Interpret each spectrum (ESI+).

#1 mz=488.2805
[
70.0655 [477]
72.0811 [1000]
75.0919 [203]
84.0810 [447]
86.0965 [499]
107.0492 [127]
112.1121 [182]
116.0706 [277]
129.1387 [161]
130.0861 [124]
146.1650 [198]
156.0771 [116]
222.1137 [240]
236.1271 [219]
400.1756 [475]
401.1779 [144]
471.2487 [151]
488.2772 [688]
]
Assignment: Small ions: 146.1650 C7H20N3+, 129.1387 C7H17N2+, 116.0706 C5H10NO2+, 112.1121 C7H14N+, 86.0965 C5H12N+, 84.0810 C5H10N+, 75.0919 C3H11N2+, 72.0811 C4H10N+, 70.0655 C4H8N+. Possible markers: 86.0965 (leucine or isoleucine immonium), 84.0810 (lysine or pipecolate immonium), 70.0655 (proline immonium). Eluted at 127 s.

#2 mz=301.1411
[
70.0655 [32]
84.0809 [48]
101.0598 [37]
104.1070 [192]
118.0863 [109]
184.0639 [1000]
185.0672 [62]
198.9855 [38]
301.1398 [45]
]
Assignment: Small ions: 118.0863 C5H12NO2+, 104.1070 C5H14NO+. Possible markers: 104.1070 (choline). Eluted at 18 s.

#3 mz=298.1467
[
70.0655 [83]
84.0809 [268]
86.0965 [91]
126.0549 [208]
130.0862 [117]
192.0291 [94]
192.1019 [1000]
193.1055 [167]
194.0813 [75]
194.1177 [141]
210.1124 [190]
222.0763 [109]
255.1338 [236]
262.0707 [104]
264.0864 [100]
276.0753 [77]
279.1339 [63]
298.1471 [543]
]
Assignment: Small ions: 86.0965 C5H12N+, 84.0809 C5H10N+, 70.0655 C4H8N+. Possible markers: 84.0809 (lysine or pipecolate immonium). Formula candidates: C15H24NO3S+ (score 0.38, explains 63%). Eluted at 35 s.

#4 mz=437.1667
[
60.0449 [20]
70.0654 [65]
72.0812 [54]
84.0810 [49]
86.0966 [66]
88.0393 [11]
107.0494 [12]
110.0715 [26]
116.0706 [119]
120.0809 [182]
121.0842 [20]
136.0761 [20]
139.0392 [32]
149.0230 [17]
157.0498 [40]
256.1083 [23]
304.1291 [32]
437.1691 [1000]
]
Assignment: Ion C22H26N2NaO6+, likely [M+Na]+ of C22H26N2O6; structure open. This ion alone may not settle the call. Eluted at 126 s.
Annotated peaks: 60.0449 C2H6NO+; 70.0654 C4H8N+; 72.0812 C4H10N+; 84.0810 C5H10N+; 86.0966 C5H12N+; 88.0393 C3H6NO2+; 107.0494 C7H7O+; 116.0706 C5H10NO2+; 120.0809 C8H10N+; 136.0761 C8H10NO+; 139.0392 C7H7O3+; 149.0230 C8H5O3+; 157.0498 C7H9O4+; 256.1083 C17H15NNa+; 437.1691 C22H26N2NaO6+ precursor

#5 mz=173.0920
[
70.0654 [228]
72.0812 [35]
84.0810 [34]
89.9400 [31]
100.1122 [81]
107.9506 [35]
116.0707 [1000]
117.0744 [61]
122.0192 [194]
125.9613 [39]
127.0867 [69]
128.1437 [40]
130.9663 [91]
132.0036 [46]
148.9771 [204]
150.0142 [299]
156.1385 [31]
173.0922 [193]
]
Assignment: [M+H]+ of C7H12N2O3; a weak lead is Glycyl-L-proline, NCC(=O)N1CCCC1C(=O)O or something close to it. Class: Carboxylic acids and derivatives. Eluted at 101 s.
Candidates for C7H12N2O3 [M+H]+, with the chance of each: Glycyl-L-proline, NCC(=O)N1CCCC1C(=O)O 0.56; other 0.44
Annotated peaks: 70.0654 C4H8N+; 116.0707 C5H10NO2+ loss of C2H3NO; 127.0867 C6H11N2O+ loss of CH2O2; 173.0922 C7H13N2O3+ precursor

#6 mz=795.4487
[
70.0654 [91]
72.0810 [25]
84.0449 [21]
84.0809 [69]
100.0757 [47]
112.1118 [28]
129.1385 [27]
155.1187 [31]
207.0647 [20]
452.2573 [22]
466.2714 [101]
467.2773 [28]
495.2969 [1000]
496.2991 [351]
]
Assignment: Small ions: 84.0809 C5H10N+, 70.0654 C4H8N+. Eluted at 120 s.

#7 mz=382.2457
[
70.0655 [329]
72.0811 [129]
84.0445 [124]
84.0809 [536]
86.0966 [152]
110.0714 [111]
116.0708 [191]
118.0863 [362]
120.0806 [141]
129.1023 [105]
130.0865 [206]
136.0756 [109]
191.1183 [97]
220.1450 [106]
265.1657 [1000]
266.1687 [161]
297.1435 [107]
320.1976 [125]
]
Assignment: Small ions: 120.0806 C8H10N+, 118.0863 C5H12NO2+, 116.0708 C5H10NO2+, 86.0966 C5H12N+, 84.0809 C5H10N+, 84.0445 C4H6NO+, 72.0811 C4H10N+, 70.0655 C4H8N+. Possible markers: 86.0966 (leucine or isoleucine immonium), 84.0809 (lysine or pipecolate immonium), 70.0655 (proline immonium). Eluted at 32 s.

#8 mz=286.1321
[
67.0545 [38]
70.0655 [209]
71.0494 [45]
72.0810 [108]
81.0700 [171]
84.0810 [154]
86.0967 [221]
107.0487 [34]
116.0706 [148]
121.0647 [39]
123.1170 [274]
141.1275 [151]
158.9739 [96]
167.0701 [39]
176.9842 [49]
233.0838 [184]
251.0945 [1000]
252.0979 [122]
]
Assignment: Ion formula probably C10H24NO6S+. Eluted at 77 s.
Annotated peaks: 71.0494 C4H7O+; 81.0700 C6H9+; 123.1170 C9H15+; 141.1275 C9H17O+; 233.0838 C10H17O4S+ loss of 2 H2O + NH3; 251.0945 C10H19O5S+ loss of H2O + NH3

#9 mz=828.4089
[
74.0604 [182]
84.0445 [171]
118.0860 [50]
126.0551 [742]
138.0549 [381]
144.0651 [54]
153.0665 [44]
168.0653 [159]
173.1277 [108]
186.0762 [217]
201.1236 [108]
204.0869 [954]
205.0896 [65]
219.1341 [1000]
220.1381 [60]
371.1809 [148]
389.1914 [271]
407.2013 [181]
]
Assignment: Small ions: 144.0651 C6H10NO3+, 118.0860 C5H12NO2+, 84.0445 C4H6NO+, 74.0604 C3H8NO+. Possible markers: 84.0445 (glutamate or glutamine fragment). Eluted at 27 s.

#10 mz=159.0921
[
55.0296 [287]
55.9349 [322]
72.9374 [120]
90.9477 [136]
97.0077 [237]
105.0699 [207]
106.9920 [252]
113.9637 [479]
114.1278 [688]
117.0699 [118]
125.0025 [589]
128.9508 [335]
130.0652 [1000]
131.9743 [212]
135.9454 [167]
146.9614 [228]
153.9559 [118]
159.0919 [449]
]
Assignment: Ion formula probably C10H11N2+. Some main peaks are unassigned, so the spectrum may be mixed. Eluted at 29 s.

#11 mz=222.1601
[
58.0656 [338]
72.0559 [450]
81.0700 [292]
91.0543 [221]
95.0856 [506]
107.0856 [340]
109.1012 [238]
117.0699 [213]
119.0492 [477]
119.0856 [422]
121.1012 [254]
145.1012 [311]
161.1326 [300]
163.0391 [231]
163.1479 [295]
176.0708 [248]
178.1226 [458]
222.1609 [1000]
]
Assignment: Ion formula probably C12H20N3O+. Eluted at 116 s.
Annotated peaks: 58.0656 C3H8N+; 81.0700 C6H9+; 91.0543 C7H7+; 95.0856 C7H11+; 107.0856 C8H11+; 109.1012 C8H13+; 117.0699 C9H9+; 119.0492 C8H7O+; 119.0856 C9H11+; 145.1012 C11H13+ loss of CH7N3O; 178.1226 C11H16NO+ loss of CH4N2; 222.1609 C12H20N3O+ precursor

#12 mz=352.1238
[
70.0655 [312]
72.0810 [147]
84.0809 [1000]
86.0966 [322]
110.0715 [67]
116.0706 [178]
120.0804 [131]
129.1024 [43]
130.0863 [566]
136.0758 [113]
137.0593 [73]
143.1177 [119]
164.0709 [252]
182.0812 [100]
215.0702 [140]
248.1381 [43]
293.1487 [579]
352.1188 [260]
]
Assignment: Small ions: 120.0804 C8H10N+, 116.0706 C5H10NO2+, 86.0966 C5H12N+, 84.0809 C5H10N+, 72.0810 C4H10N+, 70.0655 C4H8N+. Possible markers: 86.0966 (leucine or isoleucine immonium), 84.0809 (lysine or pipecolate immonium), 70.0655 (proline immonium). Eluted at 100 s.

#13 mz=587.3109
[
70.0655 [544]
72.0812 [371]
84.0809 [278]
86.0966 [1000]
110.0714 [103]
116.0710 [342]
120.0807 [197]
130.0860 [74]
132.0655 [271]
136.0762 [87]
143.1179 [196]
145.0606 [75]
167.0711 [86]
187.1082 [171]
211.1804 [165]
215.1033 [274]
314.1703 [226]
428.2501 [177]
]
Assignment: Small ions: 145.0606 C5H9N2O3+, 132.0655 C5H10NO3+, 120.0807 C8H10N+, 116.0710 C5H10NO2+, 86.0966 C5H12N+, 84.0809 C5H10N+, 72.0812 C4H10N+, 70.0655 C4H8N+. Possible markers: 120.0807 (phenylalanine immonium), 86.0966 (leucine or isoleucine immonium), 84.0809 (lysine or pipecolate immonium). Eluted at 127 s.

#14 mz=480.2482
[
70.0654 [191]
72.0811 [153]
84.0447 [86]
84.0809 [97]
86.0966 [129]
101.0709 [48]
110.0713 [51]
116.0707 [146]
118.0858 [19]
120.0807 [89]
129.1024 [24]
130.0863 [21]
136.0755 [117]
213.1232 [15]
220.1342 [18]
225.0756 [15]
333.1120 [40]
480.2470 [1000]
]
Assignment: Ion C25H35N3NaO5+, likely [M+Na]+ of C25H35N3O5; structure open. This ion alone may not settle the call. Eluted at 126 s.
Annotated peaks: 70.0654 C4H8N+; 72.0811 C4H10N+; 84.0447 C4H6NO+; 84.0809 C5H10N+; 86.0966 C5H12N+; 101.0709 C4H9N2O+; 110.0713 C5H8N3+; 116.0707 C5H10NO2+; 118.0858 C5H12NO2+; 120.0807 C8H10N+; 129.1024 C6H13N2O+; 130.0863 C6H12NO2+; 136.0755 C8H10NO+; 213.1232 C10H17N2O3+; 220.1342 C13H18NO2+; 225.0756 C11H13O5+; 480.2470 C25H35N3NaO5+ precursor

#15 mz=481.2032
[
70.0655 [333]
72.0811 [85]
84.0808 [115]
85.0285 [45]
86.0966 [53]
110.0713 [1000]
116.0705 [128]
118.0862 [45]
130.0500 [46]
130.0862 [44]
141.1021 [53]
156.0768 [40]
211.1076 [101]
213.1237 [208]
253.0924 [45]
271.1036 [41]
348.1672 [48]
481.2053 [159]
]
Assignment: Small ions: 116.0705 C5H10NO2+, 86.0966 C5H12N+, 84.0808 C5H10N+, 72.0811 C4H10N+, 70.0655 C4H8N+. Possible markers: 70.0655 (proline immonium). Eluted at 35 s.

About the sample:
Source: Mus musculus
MS platform: Q Exactive
Study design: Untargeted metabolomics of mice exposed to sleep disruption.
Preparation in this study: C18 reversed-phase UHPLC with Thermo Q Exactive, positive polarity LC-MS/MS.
Strain: C57BL/6N
Treatment: sleep disruption (group not specified)
Method: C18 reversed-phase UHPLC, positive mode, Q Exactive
Study: ONR MouseStudy
Repository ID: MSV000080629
